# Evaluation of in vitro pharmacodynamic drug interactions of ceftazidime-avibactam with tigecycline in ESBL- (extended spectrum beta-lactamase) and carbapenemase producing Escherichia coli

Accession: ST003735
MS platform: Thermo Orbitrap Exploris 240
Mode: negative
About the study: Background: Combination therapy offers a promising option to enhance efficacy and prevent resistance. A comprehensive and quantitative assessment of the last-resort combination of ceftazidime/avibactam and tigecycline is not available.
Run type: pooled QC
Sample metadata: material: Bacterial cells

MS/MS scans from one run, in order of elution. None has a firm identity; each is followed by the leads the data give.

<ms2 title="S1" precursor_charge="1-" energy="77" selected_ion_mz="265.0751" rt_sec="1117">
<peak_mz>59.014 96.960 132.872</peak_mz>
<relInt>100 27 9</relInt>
<ion>"C2H3O2-" "HO4S-" ""</ion>
</ms2>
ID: Best ion formula, uncertain: C10H17O6S-. Estimated probability 0.76.

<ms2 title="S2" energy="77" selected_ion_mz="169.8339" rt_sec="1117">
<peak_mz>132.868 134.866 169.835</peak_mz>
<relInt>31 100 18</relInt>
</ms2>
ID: Reads as inorganic or metal-containing ion. A better scan would help confirm this. Estimated probability 0.78.

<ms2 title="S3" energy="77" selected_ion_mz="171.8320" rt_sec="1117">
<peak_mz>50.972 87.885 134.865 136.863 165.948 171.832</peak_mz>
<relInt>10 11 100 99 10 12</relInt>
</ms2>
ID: Reads as inorganic or metal-containing ion. A better scan would help confirm this. Estimated probability 0.78. The spectrum may be mixed.

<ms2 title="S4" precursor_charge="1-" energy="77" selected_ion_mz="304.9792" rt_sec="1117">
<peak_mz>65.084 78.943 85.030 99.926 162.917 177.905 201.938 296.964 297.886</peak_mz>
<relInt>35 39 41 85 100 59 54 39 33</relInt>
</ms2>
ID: Reads as inorganic or metal-containing ion. Estimated probability 0.80.

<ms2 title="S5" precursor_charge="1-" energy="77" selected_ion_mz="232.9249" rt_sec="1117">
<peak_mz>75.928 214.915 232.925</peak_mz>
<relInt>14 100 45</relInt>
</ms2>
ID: Reads as inorganic or metal-containing ion. A better scan would help confirm this. Estimated probability 0.78. The spectrum may be mixed.

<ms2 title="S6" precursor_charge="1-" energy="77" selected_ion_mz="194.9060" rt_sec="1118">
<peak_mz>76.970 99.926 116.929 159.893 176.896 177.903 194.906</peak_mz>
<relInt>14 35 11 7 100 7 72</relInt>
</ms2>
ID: Reads as inorganic or metal-containing ion. Estimated probability 0.80.

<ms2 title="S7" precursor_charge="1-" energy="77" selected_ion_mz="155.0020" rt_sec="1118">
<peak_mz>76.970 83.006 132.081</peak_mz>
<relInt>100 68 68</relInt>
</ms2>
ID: Best ion formula, uncertain: C3H7O5S-.

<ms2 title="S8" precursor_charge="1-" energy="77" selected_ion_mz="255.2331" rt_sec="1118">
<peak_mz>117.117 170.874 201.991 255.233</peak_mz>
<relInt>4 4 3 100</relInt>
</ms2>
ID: Composition C16H31O2-; not identified further.
